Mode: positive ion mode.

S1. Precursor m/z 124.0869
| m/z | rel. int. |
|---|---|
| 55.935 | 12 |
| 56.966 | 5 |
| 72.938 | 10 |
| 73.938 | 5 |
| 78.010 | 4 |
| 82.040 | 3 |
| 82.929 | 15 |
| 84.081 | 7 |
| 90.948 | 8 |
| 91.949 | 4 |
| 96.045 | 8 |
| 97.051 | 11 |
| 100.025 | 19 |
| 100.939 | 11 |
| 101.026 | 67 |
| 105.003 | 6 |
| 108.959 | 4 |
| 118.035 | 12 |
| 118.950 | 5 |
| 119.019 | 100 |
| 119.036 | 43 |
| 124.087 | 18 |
Likely inorganic or metal-containing ion. This scan alone may not settle the call. Estimated probability 0.78. Elutes at 94 s.

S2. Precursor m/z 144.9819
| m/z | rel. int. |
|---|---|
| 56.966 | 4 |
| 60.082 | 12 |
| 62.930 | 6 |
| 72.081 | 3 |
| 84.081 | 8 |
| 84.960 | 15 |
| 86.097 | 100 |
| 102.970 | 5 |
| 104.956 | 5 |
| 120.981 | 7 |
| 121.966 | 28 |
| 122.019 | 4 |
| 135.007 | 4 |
Likely inorganic or metal-containing ion. This scan alone may not settle the call. Estimated probability 0.78. Elutes at 94 s.

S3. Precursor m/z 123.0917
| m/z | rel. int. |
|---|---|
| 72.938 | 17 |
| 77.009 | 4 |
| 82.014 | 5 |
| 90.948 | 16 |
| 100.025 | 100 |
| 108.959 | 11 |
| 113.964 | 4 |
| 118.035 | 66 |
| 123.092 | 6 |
Ion formula probably C7H11N2+. The call may need more than this one scan. Some main peaks are unassigned, so the spectrum may be mixed. Elutes at 94 s.

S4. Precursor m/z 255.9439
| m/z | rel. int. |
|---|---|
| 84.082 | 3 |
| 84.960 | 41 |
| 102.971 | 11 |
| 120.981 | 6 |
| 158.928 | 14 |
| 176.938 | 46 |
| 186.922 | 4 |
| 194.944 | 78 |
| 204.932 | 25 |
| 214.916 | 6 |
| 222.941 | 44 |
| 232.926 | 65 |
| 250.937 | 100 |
Likely inorganic or metal-containing ion. Estimated probability 0.80. Elutes at 95 s.

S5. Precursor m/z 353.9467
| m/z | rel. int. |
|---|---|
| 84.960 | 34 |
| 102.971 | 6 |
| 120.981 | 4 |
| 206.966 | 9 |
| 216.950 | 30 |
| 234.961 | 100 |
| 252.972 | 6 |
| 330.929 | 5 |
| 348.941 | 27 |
Likely inorganic or metal-containing ion. Estimated probability 0.80. Elutes at 95 s.

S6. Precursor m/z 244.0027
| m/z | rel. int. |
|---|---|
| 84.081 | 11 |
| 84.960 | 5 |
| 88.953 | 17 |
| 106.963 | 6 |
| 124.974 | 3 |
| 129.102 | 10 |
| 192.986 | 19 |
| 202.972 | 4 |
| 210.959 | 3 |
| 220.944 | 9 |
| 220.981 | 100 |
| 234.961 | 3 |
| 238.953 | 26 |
Likely inorganic or metal-containing ion. Estimated probability 0.80. Elutes at 96 s.

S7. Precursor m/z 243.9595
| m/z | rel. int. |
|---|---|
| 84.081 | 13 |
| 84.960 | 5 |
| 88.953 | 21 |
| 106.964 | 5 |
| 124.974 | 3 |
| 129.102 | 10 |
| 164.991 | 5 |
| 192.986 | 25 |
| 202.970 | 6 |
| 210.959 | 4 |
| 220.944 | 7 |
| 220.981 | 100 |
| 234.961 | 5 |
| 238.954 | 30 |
Likely inorganic or metal-containing ion. Estimated probability 0.80. Elutes at 97 s.

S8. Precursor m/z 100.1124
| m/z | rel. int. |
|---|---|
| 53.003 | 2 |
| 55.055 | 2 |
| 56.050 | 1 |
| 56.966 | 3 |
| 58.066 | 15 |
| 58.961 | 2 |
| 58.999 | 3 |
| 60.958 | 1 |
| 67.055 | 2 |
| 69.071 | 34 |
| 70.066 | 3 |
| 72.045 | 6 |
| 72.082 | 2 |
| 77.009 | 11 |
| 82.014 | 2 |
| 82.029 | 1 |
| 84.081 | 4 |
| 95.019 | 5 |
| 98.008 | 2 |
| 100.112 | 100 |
Likely formula C6H13N ([M+H]+, ion C6H14N+). Estimated probability 0.77. Elutes at 97 s.
Peaks: 100.112 C6H14N+ (precursor); 84.081 C5H10N+ loss of CH4; 72.082 C4H10N+ loss of C2H4; 70.066 C4H8N+ loss of C2H6; 69.071 C5H9+ loss of CH5N; 58.066 C3H8N+ loss of C3H6; 55.055 C4H7+ loss of C2H7N

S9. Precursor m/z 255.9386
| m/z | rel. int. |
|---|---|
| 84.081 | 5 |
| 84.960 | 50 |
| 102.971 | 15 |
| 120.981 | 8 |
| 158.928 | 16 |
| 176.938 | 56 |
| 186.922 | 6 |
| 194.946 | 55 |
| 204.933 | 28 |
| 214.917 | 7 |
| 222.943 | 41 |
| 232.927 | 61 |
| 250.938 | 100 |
Likely inorganic or metal-containing ion. Estimated probability 0.80. Elutes at 98 s.

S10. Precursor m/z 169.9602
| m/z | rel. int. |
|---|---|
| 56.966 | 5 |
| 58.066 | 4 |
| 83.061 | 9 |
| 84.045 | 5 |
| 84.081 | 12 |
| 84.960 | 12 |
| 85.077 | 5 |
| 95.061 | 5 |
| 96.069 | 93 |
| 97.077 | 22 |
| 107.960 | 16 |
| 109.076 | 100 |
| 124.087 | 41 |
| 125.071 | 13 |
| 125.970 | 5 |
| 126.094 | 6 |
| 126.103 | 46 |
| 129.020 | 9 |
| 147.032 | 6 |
Formula: undetermined. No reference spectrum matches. Elutes at 98 s.

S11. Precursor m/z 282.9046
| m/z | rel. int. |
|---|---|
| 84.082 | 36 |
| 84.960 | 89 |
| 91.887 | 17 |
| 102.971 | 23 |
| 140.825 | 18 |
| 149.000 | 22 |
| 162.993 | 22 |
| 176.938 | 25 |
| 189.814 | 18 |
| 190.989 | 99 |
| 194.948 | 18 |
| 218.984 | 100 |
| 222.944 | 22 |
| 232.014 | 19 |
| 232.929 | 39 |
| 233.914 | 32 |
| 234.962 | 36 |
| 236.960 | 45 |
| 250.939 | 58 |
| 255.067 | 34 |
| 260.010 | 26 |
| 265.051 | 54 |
Likely inorganic or metal-containing ion. Estimated probability 0.65. Elutes at 99 s.

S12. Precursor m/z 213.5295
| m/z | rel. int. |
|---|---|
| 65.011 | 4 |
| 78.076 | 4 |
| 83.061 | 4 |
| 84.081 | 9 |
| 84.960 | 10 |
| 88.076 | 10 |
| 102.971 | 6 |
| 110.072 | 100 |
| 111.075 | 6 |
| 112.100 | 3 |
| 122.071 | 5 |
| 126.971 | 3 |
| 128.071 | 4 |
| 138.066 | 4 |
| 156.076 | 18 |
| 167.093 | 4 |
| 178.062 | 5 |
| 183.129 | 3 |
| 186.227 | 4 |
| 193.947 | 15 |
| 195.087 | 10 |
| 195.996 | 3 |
Formula: undetermined. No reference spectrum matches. Elutes at 99 s.

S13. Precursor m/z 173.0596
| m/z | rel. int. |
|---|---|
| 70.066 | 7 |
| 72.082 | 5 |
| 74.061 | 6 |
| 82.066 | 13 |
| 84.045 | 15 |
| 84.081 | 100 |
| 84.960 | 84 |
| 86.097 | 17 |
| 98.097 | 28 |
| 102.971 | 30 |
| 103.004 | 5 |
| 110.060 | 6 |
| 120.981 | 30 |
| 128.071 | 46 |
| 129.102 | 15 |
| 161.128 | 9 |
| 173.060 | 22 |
Low-mass fragments fit 110.060 C6H8NO+, 98.097 C6H12N+, 84.081 C5H10N+, 82.066 C5H8N+, 70.066 C4H8N+. Possible markers: 84.081 (lysine or pipecolate immonium). Formula: undetermined. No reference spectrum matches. Elutes at 99 s.

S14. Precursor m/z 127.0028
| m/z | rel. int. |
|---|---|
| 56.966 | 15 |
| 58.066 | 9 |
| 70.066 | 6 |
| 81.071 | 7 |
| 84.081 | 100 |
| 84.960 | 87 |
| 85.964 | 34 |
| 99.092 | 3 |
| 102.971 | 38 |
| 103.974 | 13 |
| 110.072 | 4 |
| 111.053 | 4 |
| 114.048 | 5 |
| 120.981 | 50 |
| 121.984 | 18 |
Formula: undetermined. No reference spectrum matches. Elutes at 100 s.

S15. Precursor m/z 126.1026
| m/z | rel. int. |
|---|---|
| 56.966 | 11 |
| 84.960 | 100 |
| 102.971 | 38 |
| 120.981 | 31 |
Ion formula probably C6H12N3+. May be an in-source fragment. Some main peaks are unassigned, so the spectrum may be mixed. Elutes at 100 s.

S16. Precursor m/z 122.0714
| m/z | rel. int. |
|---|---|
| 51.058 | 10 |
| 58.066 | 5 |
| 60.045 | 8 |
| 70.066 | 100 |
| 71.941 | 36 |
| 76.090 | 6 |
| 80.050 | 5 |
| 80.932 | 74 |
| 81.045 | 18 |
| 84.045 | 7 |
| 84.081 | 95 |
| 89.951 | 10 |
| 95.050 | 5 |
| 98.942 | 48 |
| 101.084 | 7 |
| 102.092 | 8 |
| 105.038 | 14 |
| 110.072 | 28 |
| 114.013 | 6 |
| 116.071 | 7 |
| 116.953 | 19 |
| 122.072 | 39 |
Ion formula probably C6H8N3+. May be an in-source fragment. Elutes at 101 s.

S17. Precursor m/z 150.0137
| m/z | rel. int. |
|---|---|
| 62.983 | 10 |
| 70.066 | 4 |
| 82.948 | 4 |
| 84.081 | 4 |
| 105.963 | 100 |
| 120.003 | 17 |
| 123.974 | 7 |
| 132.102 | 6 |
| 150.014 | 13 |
Precursor loses CH2O to 120.003. Formula: undetermined. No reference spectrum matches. Elutes at 101 s.

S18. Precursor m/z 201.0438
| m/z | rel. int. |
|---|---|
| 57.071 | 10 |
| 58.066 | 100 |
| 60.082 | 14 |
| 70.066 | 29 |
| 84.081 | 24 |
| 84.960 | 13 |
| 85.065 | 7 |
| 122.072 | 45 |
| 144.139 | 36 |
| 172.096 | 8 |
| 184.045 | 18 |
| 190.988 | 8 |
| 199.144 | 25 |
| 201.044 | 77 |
Low-mass fragments fit 122.072 C6H8N3+, 85.065 C5H9O+, 84.081 C5H10N+. Possible markers: 84.081 (lysine or pipecolate immonium). Formula: undetermined. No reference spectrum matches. Elutes at 101 s.

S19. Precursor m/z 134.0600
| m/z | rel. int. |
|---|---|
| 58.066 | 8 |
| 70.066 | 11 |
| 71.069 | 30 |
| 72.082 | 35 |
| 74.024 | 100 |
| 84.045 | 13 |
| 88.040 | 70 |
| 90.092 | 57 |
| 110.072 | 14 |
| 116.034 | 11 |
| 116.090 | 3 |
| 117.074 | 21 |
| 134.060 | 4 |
The ion is C8H8NO+. This scan alone may not settle the call. Elutes at 102 s.

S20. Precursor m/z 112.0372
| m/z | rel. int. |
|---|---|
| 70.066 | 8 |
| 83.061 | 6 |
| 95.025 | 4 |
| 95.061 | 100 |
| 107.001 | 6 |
Formula: undetermined. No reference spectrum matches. Elutes at 104 s.

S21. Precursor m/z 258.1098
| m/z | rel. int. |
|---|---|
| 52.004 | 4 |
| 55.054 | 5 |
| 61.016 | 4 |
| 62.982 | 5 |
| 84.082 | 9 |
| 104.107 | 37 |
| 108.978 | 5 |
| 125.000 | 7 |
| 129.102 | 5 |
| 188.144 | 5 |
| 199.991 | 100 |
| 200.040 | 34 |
Low-mass fragments fit 104.107 C5H14NO+, 55.054 C4H7+. Possible markers: 104.107 (choline). Formula: undetermined. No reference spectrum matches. Elutes at 104 s.

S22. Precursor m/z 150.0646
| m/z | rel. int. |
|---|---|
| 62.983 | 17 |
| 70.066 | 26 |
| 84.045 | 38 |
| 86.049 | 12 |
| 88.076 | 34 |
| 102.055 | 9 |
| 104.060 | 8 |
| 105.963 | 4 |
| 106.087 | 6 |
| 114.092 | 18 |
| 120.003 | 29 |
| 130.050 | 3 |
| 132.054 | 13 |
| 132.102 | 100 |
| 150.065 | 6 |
Precursor loses H2O to 132.054, CH2O2 + H2O to 86.049. Low-mass fragments fit 102.055 C4H8NO2+, 84.045 C4H6NO+. Possible markers: 84.045 (glutamate or glutamine fragment). Formula: undetermined. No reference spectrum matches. Elutes at 105 s.

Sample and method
Acquired on: Q Exactive
Method: iterative inclusion list acquisition
Material: sewage sludge
Title: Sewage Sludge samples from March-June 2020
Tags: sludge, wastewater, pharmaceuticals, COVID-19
